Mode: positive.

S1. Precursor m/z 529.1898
77.9026 <3>
82.9518 <3>
140.0681 <22>
167.0701 <5> "C9H11O3+"
207.0646 <5> "C11H11O4+"
209.0789 <5> "C9H14NaO4+"
251.1263 <7> "C12H20NaO4+"
269.1362 <5> "C12H22NaO5+"
283.1505 <9> "C13H24NaO5+"
317.0841 <28> "C11H18NaO9+"
343.2091 <9>
363.1472 <6>
370.1656 <5>
529.1891 <100> "C22H34NaO13+ precursor"
Assignment: Ion formula probably C22H34NaO13+. (p = 0.64). RT = 106 s

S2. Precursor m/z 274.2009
95.0492 <69> "C6H7O+"
95.0856 <10> "C7H11+"
97.0650 <11> "C6H9O+"
99.0442 <49> "C5H7O2+"
101.0598 <12> "C5H9O2+"
109.0650 <22> "C7H9O+"
111.0805 <16> "C7H11O+"
133.1014 <10> "C10H13+"
135.0805 <13> "C9H11O+"
151.1118 <15>
153.0911 <100>
154.0944 <10>
169.1227 <18> "C10H17O2+"
179.1067 <9> "C11H15O2+ (C3H13NO2 lost)"
193.1227 <13> "C12H17O2+ (C2H11NO2 lost)"
211.1330 <70> "C12H19O3+ (C2H9NO lost)"
221.1174 <15>
274.2011 <32> "C14H28NO4+ precursor"
Assignment: Ion formula probably C14H28NO4+. (p = 0.69). RT = 103 s

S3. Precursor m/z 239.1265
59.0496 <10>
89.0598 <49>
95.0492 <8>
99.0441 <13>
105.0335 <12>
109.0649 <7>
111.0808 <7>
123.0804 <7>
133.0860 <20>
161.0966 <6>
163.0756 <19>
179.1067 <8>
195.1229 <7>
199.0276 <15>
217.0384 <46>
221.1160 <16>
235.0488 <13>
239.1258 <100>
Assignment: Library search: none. No formula scored well. Mass differences fit H2O to 221.1160, C2H4O2 to 179.1067. By mass alone: 111.0808 C7H11O+, 89.0598 C4H9O2+, 59.0496 C3H7O+. Often a marker: 89.0598 (polyethylene glycol unit); isomers are possible. RT = 100 s

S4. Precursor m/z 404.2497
59.0496 <3>
69.0338 <2>
73.0287 <4>
73.0651 <3>
87.0442 <100> "C4H7O2+"
88.0474 <5>
89.0598 <18> "C4H9O2+"
95.0491 <4>
113.0597 <11> "C6H9O2+"
117.0910 <2>
131.0703 <14> "C6H11O3+"
133.0859 <11> "C6H13O3+"
157.0862 <4>
175.0966 <10> "C8H15O4+"
219.1226 <2>
351.2018 <4> "C16H31O8+ (2 H2O + NH3 lost)"
Assignment: Ion formula probably C16H38NO10+. This ion alone may not settle the call. (p = 0.82). RT = 105 s

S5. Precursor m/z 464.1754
85.0286 <61> "C4H5O2+"
97.0284 <16> "C5H5O2+"
99.0441 <13> "C5H7O2+"
103.0391 <77> "C4H7O3+"
109.0286 <15> "C6H5O2+"
127.0390 <100> "C6H7O3+"
145.0496 <75> "C6H9O4+"
146.0532 <6>
163.0602 <26> "C6H11O5+"
169.0496 <6> "C8H9O4+"
181.0495 <7> "C9H9O4+"
187.0602 <10> "C8H11O5+"
207.0653 <17> "C11H11O4+"
231.0655 <17> "C13H11O4+"
247.0812 <10> "C10H15O7+"
249.0756 <17> "C13H13O5+"
271.0811 <6> "C12H15O7+"
447.3488 <5>
Assignment: Tentatively COc1cc(OC2OC(COC(=O)CC(C)(O)CC(=O)O)C(O)C(O)C2O)ccc1O or a related isomer (C19H26O12, [M+NH4]+). (p = 0.51). RT = 102 s.
Structure candidates for C19H26O12 [M+NH4]+, most likely first: COc1cc(OC2OC(COC(=O)CC(C)(O)CC(=O)O)C(O)C(O)C2O)ccc1O (0.28); something else (0.72)

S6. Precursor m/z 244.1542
71.0495 <37> "C4H7O+"
81.0701 <29> "C6H9+"
93.0699 <28> "C7H9+"
95.0492 <63> "C6H7O+"
95.0856 <31> "C7H11+"
99.0441 <61> "C5H7O2+"
101.0598 <35> "C5H9O2+"
107.0856 <49> "C8H11+"
109.0649 <38> "C7H9O+"
121.1013 <31> "C9H13+"
123.0804 <70> "C8H11O+"
125.0961 <38> "C8H13O+"
139.0753 <28> "C8H11O2+"
149.0962 <75> "C10H13O+ (C2H9NO3 lost)"
153.0912 <30> "C9H13O2+ (C3H9NO2 lost)"
167.1070 <48> "C10H15O2+ (C2H7NO2 lost)"
189.1275 <29>
207.1381 <100>
Assignment: C12H22NO4+; most likely C12H18O4 as [M+NH4]+. No structure assigned. (p = 0.80). RT = 108 s

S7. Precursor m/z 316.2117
62.0605 <6> "C2H8NO+"
81.0701 <5> "C6H9+"
84.0809 <3>
102.0914 <100> "C5H12NO+"
103.0947 <5>
115.0390 <5> "C5H7O3+"
123.1169 <22> "C9H15+"
128.1071 <3>
149.0597 <2>
167.0706 <2>
194.0575 <7>
197.0808 <5>
209.0811 <6>
263.0912 <3>
316.2118 <47> "C16H30NO5+ precursor"
Assignment: C16H30NO5+; most likely C16H29NO5 as [M+H]+. No structure assigned. Class: Fatty Acyls. (p = 0.89). RT = 102 s.
Structure candidates for C16H29NO5 [M+H]+, most likely first: COC(=O)CCC(=O)OCCN1C(C)(C)CC(O)CC1(C)C (0.11); CC1(C)CC(OC(=O)CCCC(=O)O)CC(C)(C)N1CCO (in silico) (0.03); COC(=O)CCC(=O)OC1CC(C)(C)N(CCO)C(C)(C)C1 (in silico) (0.03); something else (0.83)

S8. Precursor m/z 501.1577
127.0367 <1>
137.0598 <24> "C8H9O2+"
138.0630 <3>
140.0685 <3>
169.0471 <2> "C6H10NaO4+"
206.0553 <1>
241.1412 <6> "C11H22NaO4+"
242.1445 <1>
275.0737 <1>
283.1511 <9> "C13H24NaO5+"
284.1550 <1>
317.0836 <4> "C11H18NaO9+"
369.1152 <2> "C15H22NaO9+"
471.1107 <1>
501.1581 <100> "C20H30NaO13+ precursor"
Assignment: Tentatively Kelampayoside A, COc1cc(OC2OC(COC3OCC(O)(CO)C3O)C(O)C(O)C2O)cc(OC)c1OC or a related isomer (C20H30O13, [M+Na]+). (p = 0.60). RT = 101 s.
Structure candidates for C20H30O13 [M+Na]+, most likely first: Kelampayoside A, COc1cc(OC2OC(COC3OCC(O)(CO)C3O)C(O)C(O)C2O)cc(OC)c1OC (0.10); COc1cc(OC2OC(COC3OCC(O)C(O)C3O)C(O)C(O)C2O)cc(OC)c1OC (0.05); something else (0.85)

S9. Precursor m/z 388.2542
87.0442 <4>
89.0598 <100> "C4H9O2+ (*CCOCCO)"
90.0630 <4>
133.0859 <58> "C6H13O3+ (*CCOCCOCCO)"
134.0892 <4>
177.1121 <15> "C8H17O4+ (*CCOCCOCCOCCO)"
283.1746 <2>
371.2278 <14> "C16H35O9+ (NH3 lost)"
372.2311 <3>
Assignment: [M+NH4]+ of C16H34O9, probably Octaethylene glycol, OCCOCCOCCOCCOCCOCCOCCOCCO. Class: Organooxygen compounds. (p = 0.90). RT = 109 s.
Structure candidates for C16H34O9 [M+NH4]+, most likely first: Octaethylene glycol, OCCOCCOCCOCCOCCOCCOCCOCCO (0.90); something else (0.10)

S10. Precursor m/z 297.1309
71.0496 <4> "C4H7O+"
87.0442 <24> "C4H7O2+"
89.0597 <7> "C4H9O2+"
95.0493 <4> "C6H7O+"
99.0440 <4> "C5H7O2+"
103.0391 <7> "C4H7O3+"
109.0648 <6> "C7H9O+"
111.0805 <5> "C7H11O+"
131.0702 <4> "C6H11O3+"
139.0372 <4> "C5H8NaO3+"
155.0315 <14> "C5H8NaO4+"
165.0891 <7> "C8H14NaO2+"
175.0964 <4> "C8H15O4+"
181.0493 <3>
181.0853 <5> "C10H13O3+"
239.0896 <4> "C10H16NaO5+ (C3H6O lost)"
279.1192 <7> "C13H20NaO5+ (H2O lost)"
297.1305 <100> "C13H22NaO6+ precursor"
Assignment: C13H22NaO6+; most likely C13H22O6 as [M+Na]+. No structure assigned. (p = 0.75). RT = 108 s

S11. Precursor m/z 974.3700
87.0442 <4>
97.0285 <5> "C5H5O2+"
115.0390 <8> "C5H7O3+"
133.0496 <7> "C5H9O4+"
153.0549 <7> "C8H9O3+"
167.0705 <3>
185.0809 <100> "C9H13O4+"
186.0844 <7>
194.0574 <4>
197.0808 <5> "C10H13O4+"
209.0810 <21> "C11H13O4+"
227.0916 <16> "C11H15O5+"
251.0914 <4>
263.0914 <4> "C14H15O5+"
281.1016 <16> "C14H17O6+"
299.1118 <4> "C14H19O7+"
317.1231 <4> "C14H21O8+"
347.1361 <3>
Assignment: Ion formula probably C40H64NO26+. (p = 0.67). RT = 104 s

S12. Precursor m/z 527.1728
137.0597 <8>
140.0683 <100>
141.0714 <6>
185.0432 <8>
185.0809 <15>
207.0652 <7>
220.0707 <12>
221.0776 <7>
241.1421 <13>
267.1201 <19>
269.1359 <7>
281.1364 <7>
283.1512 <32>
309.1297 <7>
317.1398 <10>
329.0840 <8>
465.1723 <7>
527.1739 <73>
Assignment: Ion formula probably C22H32NaO13+. RT = 110 s

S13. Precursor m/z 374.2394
73.0652 <5> "C4H9O+"
87.0442 <100> "C4H7O2+"
88.0474 <5>
89.0598 <38> "C4H9O2+"
90.0630 <8>
91.0637 <6>
99.0441 <5> "C5H7O2+"
113.0598 <9> "C6H9O2+"
123.0439 <11> "C7H7O2+"
131.0704 <29> "C6H11O3+"
133.0858 <13> "C6H13O3+"
134.0894 <5>
150.0912 <7> "C9H12NO+"
175.0965 <5> "C8H15O4+"
204.1022 <7> "C12H14NO2+"
219.1229 <14>
222.1126 <22>
307.1749 <5> "C14H27O7+ (CH9NO2 lost)"
Assignment: Ion formula probably C15H36NO9+. This scan alone may not settle the call. (p = 0.69). RT = 109 s

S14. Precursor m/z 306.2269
85.0650 <20> "C5H9O+"
87.0442 <51> "C4H7O2+"
95.0492 <32> "C6H7O+"
99.0441 <31> "C5H7O2+"
101.0599 <26> "C5H9O2+"
109.0648 <24> "C7H9O+"
111.0805 <31> "C7H11O+"
123.0441 <41> "C7H7O2+"
125.0960 <21> "C8H13O+"
127.0390 <23> "C6H7O3+"
139.0389 <68> "C7H7O3+"
143.1068 <42> "C8H15O2+"
149.0965 <24> "C10H13O+"
153.0909 <19> "C9H13O2+"
167.1066 <36> "C10H15O2+"
207.1383 <79> "C13H19O2+ (C2H13NO3 lost)"
225.1487 <100> "C13H21O3+ (C2H11NO2 lost)"
243.1590 <51> "C13H23O4+ (C2H9NO lost)"
Assignment: C15H32NO5+; most likely C15H28O5 as [M+NH4]+. No structure assigned. (p = 0.75). RT = 100 s

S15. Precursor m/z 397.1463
140.0683 <3>
167.0705 <100> "C9H11O3+"
184.0734 <3>
185.0428 <2>
191.0708 <4>
234.0862 <7>
235.0940 <8> "C11H16NaO4+"
313.1061 <4>
333.1334 <3>
345.1336 <8>
397.1455 <55> "C17H26NaO9+ precursor"
Assignment: Tentatively Dihydrosyringin, COc1cc(CCCO)cc(OC)c1OC1OC(CO)C(O)C(O)C1O or a related isomer (C17H26O9, [M+Na]+). (p = 0.51). RT = 103 s.
Structure candidates for C17H26O9 [M+Na]+, most likely first: Dihydrosyringin, COc1cc(CCCO)cc(OC)c1OC1OC(CO)C(O)C(O)C1O (0.41); something else (0.59)

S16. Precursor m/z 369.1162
71.0496 <7> "C4H7O+"
87.0441 <4> "C4H7O2+"
89.0597 <2>
97.0280 <2>
113.0596 <4> "C6H9O2+"
127.0756 <12> "C7H11O2+"
131.0702 <7> "C6H11O3+"
140.0683 <1>
141.0548 <4> "C7H9O3+"
145.0860 <69> "C7H13O3+"
167.0704 <4> "C9H11O3+"
173.0810 <2>
191.0917 <5> "C8H15O5+"
195.1230 <2>
335.1334 <2>
351.1780 <2>
369.1159 <100> "C15H22NaO9+ precursor"
Assignment: C15H22NaO9+; most likely C15H22O9 as [M+Na]+. No structure assigned. This scan alone may not settle the call. (p = 0.72). RT = 101 s

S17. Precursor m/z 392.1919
57.0704 <7> "C4H9+"
71.0859 <11> "C5H11+"
85.0286 <4>
107.0492 <9> "C7H7O+"
123.0441 <3>
135.0805 <7> "C9H11O+"
137.0598 <5> "C8H9O2+"
149.0235 <66> "C8H5O3+"
150.0269 <8>
163.0755 <36> "C10H11O2+"
164.0790 <5>
167.0341 <7> "C8H7O4+"
167.0704 <56> "C9H11O3+"
168.0738 <6>
195.1016 <35> "C11H15O3+"
196.1048 <4>
213.1123 <100> "C11H17O4+"
214.1156 <11>
Assignment: Tentatively Dihydrosyringin, COc1cc(CCCO)cc(OC)c1OC1OC(CO)C(O)C(O)C1O or a related isomer (C17H26O9, [M+NH4]+). Class: Organooxygen compounds. (p = 0.62). RT = 103 s.
Structure candidates for C17H26O9 [M+NH4]+, most likely first: Dihydrosyringin, COc1cc(CCCO)cc(OC)c1OC1OC(CO)C(O)C(O)C1O (0.62); something else (0.38)

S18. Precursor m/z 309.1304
71.0495 <3> "C4H7O+"
85.0650 <3> "C5H9O+"
87.0440 <3> "C4H7O2+"
95.0493 <3> "C6H7O+"
97.0649 <3> "C6H9O+"
99.0442 <5> "C5H7O2+"
109.1013 <13> "C8H13+"
123.0804 <7> "C8H11O+"
127.1118 <16> "C8H15O+"
141.0911 <5> "C8H13O2+"
151.1121 <6> "C10H15O+"
185.0808 <4> "C9H13O4+"
191.1431 <4> "C13H19O+"
209.1542 <15>
227.1645 <18>
228.1680 <4>
291.1173 <5>
309.1304 <100> "C14H22NaO6+ precursor"
Assignment: Ion formula probably C14H22NaO6+. This scan alone may not settle the call. (p = 0.80). RT = 100 s

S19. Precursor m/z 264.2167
71.0495 <17> "C4H7O+"
73.0651 <19> "C4H9O+"
93.0699 <15> "C7H9+"
95.0856 <16> "C7H11+"
97.0648 <16> "C6H9O+"
99.0805 <12> "C6H11O+"
153.1274 <8> "C10H17O+"
165.1276 <15> "C11H17O+ (C2H13NO3 lost)"
173.0598 <15>
183.1380 <100> "C11H19O2+ (C2H11NO2 lost)"
184.1415 <14>
193.1220 <12>
201.1485 <90> "C11H21O3+ (C2H9NO lost)"
202.1519 <12>
205.0861 <14>
211.1331 <10>
217.0862 <8>
219.1592 <12> "C11H23O4+ (C2H7N lost)"
Assignment: C13H30NO4+; most likely C13H26O4 as [M+NH4]+. No structure assigned. (p = 0.75). RT = 109 s

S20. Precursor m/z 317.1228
81.0337 <15> "C5H5O+"
102.0914 <100>
115.0390 <10> "C5H7O3+"
123.1168 <22> "C9H15+"
167.0703 <24> "C9H11O3+"
178.0625 <18> "C10H10O3+•"
182.0574 <21> "C9H10O4+•"
185.0809 <24> "C9H13O4+"
194.0574 <84> "C10H10O4+•"
195.0622 <13>
197.0808 <51> "C10H13O4+"
209.0809 <66> "C11H13O4+"
221.0807 <11> "C12H13O4+ (C2H8O4 lost)"
227.0916 <17> "C11H15O5+ (C3H6O3 lost)"
235.0964 <11> "C13H15O4+ (CH6O4 lost)"
251.0912 <16> "C13H15O5+ (CH6O3 lost)"
263.0911 <33> "C14H15O5+ (3 H2O lost)"
281.1017 <20> "C14H17O6+ (2 H2O lost)"
Assignment: C14H21O8+; most likely C14H20O8 as [M+H]+. No structure assigned. (p = 0.95). RT = 104 s

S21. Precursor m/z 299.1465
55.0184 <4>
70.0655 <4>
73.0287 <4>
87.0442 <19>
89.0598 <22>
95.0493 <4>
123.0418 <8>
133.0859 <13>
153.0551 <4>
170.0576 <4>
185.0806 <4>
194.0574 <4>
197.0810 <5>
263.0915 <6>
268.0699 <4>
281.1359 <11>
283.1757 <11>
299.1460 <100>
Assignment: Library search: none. No formula scored well. Mass differences fit H2O to 281.1359. By mass alone: 89.0598 C4H9O2+, 87.0442 C4H7O2+, 73.0287 C3H5O2+, 70.0655 C4H8N+, 55.0184 C3H3O+. Often a marker: 89.0598 (polyethylene glycol unit), 70.0655 (proline immonium); isomers are possible. RT = 102 s

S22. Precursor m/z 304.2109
95.0493 <24> "C6H7O+"
99.0442 <35> "C5H7O2+"
101.0599 <26> "C5H9O2+"
109.0649 <19> "C7H9O+"
123.0806 <19> "C8H11O+"
125.0598 <71> "C7H9O2+"
127.0753 <28> "C7H11O2+"
137.0597 <20> "C8H9O2+"
139.0753 <19> "C8H11O2+"
141.0909 <20> "C8H13O2+"
165.0912 <22> "C10H13O2+"
205.1224 <34> "C13H17O2+ (C2H13NO3 lost)"
209.1173 <57> "C12H17O3+ (C3H13NO2 lost)"
223.1329 <39> "C13H19O3+ (C2H11NO2 lost)"
233.1174 <36>
241.1441 <19> "C13H21O4+ (C2H9NO lost)"
251.1278 <100>
269.1385 <50>
Assignment: Ion formula probably C15H30NO5+. This ion alone may not settle the call. (p = 0.72). RT = 105 s

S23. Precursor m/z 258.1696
73.0287 <31> "C3H5O2+"
81.0701 <25> "C6H9+"
95.0491 <35> "C6H7O+"
99.0441 <47> "C5H7O2+"
102.0914 <81>
109.0648 <30> "C7H9O+"
123.0806 <21> "C8H11O+"
123.1170 <25> "C9H15+"
135.0804 <25> "C9H11O+"
139.0755 <23> "C8H11O2+"
165.0910 <21> "C10H13O2+ (C3H11NO2 lost)"
167.0704 <74>
170.0576 <27> "C8H10O4+•"
183.0994 <100>
217.0384 <21>
223.0969 <23>
225.1096 <46>
241.1071 <30>
Assignment: Composition C13H24NO4+; not identified further. This scan alone may not settle the call. (p = 0.93). RT = 99 s

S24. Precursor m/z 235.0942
71.0495 <6> "C4H7O+"
73.0650 <4> "C4H9O+"
93.0699 <4> "C7H9+"
95.0856 <6> "C7H11+"
97.0649 <8> "C6H9O+"
111.0805 <6> "C7H11O+"
139.0755 <8> "C8H11O2+ (C3H5NaO2 lost)"
157.0862 <12> "C8H13O3+ (C3H3NaO lost)"
165.1274 <5>
183.0656 <4> "C9H11O4+ (C2H5Na lost)"
183.1381 <31>
185.0809 <6> "C9H13O4+ (C2H3Na lost)"
199.0965 <8> "C10H15O4+ (CHNa lost)"
200.0342 <4>
201.1125 <6>
201.1483 <7>
211.0546 <6>
235.0943 <100> "C11H16NaO4+ precursor"
Assignment: C11H16NaO4+; most likely C11H16O4 as [M+Na]+. No structure assigned. This scan alone may not settle the call. (p = 0.77). RT = 100 s

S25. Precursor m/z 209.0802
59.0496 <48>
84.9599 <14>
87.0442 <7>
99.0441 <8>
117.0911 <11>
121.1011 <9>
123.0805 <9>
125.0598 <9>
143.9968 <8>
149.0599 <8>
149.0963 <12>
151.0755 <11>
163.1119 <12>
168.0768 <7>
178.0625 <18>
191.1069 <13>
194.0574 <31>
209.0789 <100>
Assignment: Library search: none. Candidate ion formulas, none certain: C11H13O4+ (76% of fragment height). Mass differences fit C2H4O2 to 149.0599, C3H2O3 to 123.0805. By mass alone: 121.1011 C9H13+, 87.0442 C4H7O2+, 59.0496 C3H7O+. RT = 105 s

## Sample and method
Mass spectrometer: Q Exactive
Study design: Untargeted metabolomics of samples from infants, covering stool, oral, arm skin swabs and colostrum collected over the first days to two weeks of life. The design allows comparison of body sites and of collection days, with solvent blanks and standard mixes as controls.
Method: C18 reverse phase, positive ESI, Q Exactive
Run type: medium control
Extract: ethanol-water (9:1)
